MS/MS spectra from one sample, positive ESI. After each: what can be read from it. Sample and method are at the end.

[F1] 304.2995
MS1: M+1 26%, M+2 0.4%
(114.055 : 6)
(116.016 : 5)
(134.098 : 5)
(158.081 : 5)
(190.118 : 6)
(212.238 : 100) C14H30N+ (C7H8 lost)
(213.243 : 16)
(218.118 : 6)
(218.160 : 5)
(225.990 : 21)
(231.152 : 5)
(233.090 : 5)
(234.134 : 5)
(242.126 : 5)
(262.182 : 8)
(272.165 : 6)
(290.177 : 5)
(304.295 : 38)
Tentatively Benzododecinium, CCCCCCCCCCCC[N+](C)(C)Cc1ccccc1 or a related isomer (C21H38N, [M]+). (p = 0.58). Retention 15.2 min. Collision energy 15.
Chance of each structure for C21H38N [M]+: Benzododecinium, CCCCCCCCCCCC[N+](C)(C)Cc1ccccc1, p=58%; something else, p=42%

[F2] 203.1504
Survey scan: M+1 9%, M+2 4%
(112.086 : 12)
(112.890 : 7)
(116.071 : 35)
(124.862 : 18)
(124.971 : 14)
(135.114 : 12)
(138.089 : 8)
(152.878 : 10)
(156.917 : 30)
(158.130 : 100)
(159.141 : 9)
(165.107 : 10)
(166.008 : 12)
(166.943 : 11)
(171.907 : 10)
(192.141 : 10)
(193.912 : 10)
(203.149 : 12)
Mass differences fit CH3NO to 158.130. Fragments with one fitting formula: 116.071 C5H10NO2+, 112.086 C5H10N3+. Retention 15.3 min. Collision energy 15.

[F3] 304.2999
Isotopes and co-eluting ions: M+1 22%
(159.069 : 5)
(162.025 : 4)
(163.148 : 3)
(178.121 : 4)
(192.985 : 3)
(206.237 : 4)
(212.237 : 100) C14H30N+ (C7H8 lost)
(213.238 : 6)
(213.243 : 5)
(232.134 : 4)
(233.099 : 5)
(248.992 : 12)
(250.968 : 17)
(265.016 : 4)
(266.995 : 8)
(267.002 : 9)
(272.158 : 5)
(304.299 : 76) C21H38N+ precursor
Tentatively Benzododecinium, CCCCCCCCCCCC[N+](C)(C)Cc1ccccc1 or a related isomer (C21H38N, [M]+). Likely class: Benzene and substituted derivatives. (p = 0.68). Retention 15.4 min. Collision energy 15.
Chance of each structure for C21H38N [M]+: Benzododecinium, CCCCCCCCCCCC[N+](C)(C)Cc1ccccc1, p=35%; something else, p=65%

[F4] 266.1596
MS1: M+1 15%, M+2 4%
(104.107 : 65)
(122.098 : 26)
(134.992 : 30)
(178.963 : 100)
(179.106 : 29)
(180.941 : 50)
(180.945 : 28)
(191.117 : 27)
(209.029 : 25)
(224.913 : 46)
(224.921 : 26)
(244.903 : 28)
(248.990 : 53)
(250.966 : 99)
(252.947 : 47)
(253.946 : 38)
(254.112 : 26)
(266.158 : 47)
Mass differences fit C6H10O5 to 104.107. Fragments with one fitting formula: 104.107 C5H14NO+. Retention 15.4 min. Collision energy 15.

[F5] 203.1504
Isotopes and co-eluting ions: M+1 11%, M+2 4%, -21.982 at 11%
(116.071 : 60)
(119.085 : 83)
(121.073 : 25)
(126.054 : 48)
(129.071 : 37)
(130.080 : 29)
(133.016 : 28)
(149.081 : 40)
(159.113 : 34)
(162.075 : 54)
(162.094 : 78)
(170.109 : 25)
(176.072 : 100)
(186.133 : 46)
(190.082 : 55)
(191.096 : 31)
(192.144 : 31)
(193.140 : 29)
Fragments with one fitting formula: 116.071 C5H10NO2+. Retention 15.9 min. Collision energy 15.

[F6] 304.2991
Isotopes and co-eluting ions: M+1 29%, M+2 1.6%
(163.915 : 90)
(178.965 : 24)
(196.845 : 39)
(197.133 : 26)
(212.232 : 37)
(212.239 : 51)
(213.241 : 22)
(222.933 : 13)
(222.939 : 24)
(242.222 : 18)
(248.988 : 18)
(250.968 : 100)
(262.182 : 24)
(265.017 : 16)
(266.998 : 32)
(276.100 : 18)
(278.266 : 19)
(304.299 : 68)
Ion formula probably C21H38N+. Much of the strong signal is not assigned to this ion. Retention 16.0 min. Collision energy 15.

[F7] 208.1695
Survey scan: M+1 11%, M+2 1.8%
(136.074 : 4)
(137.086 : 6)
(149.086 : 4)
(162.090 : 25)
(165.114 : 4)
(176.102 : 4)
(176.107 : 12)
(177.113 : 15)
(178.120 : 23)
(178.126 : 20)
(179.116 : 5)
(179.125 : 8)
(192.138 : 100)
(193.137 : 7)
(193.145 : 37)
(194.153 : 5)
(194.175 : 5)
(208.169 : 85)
Ion formula C13H22NO+; adduct and structure open. This scan alone may not settle the call. Retention 16.0 min. Collision energy 15.

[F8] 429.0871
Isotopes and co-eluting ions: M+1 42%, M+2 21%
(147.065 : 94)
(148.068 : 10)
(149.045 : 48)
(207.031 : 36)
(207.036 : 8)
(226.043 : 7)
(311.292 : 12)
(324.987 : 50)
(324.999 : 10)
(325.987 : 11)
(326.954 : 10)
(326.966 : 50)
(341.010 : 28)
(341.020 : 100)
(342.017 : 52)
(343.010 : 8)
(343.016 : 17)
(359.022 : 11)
Reads as siloxane background ion. (p = 0.95). Retention 16.1 min. Collision energy 15.

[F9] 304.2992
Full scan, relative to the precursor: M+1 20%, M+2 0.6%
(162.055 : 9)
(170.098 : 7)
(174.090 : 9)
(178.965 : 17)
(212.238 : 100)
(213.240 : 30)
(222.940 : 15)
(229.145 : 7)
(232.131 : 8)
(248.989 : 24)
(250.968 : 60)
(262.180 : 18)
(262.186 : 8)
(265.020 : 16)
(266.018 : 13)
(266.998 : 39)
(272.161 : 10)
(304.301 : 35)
Tentatively Benzododecinium, CCCCCCCCCCCC[N+](C)(C)Cc1ccccc1 or a related isomer (C21H38N, [M]+). Much of the strong signal is not assigned to this ion. Retention 16.2 min. Collision energy 15.

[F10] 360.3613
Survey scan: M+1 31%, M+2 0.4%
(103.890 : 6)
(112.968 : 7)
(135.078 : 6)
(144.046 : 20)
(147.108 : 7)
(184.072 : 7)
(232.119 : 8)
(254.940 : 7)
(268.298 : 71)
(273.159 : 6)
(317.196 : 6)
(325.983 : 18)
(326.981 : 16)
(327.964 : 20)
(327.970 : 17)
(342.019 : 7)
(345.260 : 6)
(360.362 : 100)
Ion formula probably C25H46N+. Retention 16.3 min. Collision energy 15.

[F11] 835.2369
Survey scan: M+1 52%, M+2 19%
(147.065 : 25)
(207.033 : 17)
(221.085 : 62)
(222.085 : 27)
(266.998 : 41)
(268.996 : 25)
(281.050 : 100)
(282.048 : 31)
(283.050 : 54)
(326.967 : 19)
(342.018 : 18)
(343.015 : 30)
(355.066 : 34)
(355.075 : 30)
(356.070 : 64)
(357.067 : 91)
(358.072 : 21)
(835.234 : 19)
Reads as siloxane background ion. (p = 0.95). Retention 16.5 min. Collision energy 15.

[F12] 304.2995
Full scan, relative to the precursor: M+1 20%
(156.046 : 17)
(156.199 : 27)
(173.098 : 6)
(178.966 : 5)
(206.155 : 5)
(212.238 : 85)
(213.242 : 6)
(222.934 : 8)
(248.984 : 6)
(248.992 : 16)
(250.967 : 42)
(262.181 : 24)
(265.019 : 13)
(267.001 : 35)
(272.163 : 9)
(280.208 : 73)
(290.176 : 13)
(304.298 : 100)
Tentatively Benzododecinium, CCCCCCCCCCCC[N+](C)(C)Cc1ccccc1 or a related isomer (C21H38N, [M]+). Much of the strong signal is not assigned to this ion. Retention 16.5 min. Collision energy 15.

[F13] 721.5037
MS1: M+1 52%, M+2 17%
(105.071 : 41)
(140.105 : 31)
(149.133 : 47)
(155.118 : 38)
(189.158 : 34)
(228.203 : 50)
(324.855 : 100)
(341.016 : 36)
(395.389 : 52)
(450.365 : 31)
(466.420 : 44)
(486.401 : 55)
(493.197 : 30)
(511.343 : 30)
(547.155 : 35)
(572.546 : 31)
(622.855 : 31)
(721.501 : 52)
Fragments with one fitting formula: 155.118 C8H15N2O+, 149.133 C11H17+. Retention 16.6 min. Collision energy 15.

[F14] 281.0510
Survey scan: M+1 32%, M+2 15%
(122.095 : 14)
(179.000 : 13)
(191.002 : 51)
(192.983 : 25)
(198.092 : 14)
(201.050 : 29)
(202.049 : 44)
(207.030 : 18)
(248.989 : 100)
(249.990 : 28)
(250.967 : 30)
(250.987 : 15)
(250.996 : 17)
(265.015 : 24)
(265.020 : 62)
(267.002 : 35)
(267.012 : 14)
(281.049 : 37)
No annotation. Retention 16.6 min. Collision energy 15.

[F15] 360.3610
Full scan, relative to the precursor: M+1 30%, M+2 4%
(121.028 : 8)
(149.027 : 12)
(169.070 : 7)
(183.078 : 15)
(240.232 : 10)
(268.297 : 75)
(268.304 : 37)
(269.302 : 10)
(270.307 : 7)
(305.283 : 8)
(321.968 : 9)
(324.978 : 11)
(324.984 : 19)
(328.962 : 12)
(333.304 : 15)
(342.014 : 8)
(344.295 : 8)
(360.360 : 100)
Ion formula probably C25H46N+. Retention 16.6 min. Collision energy 15.

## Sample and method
Instrument: Waters SYNAPT G2-S
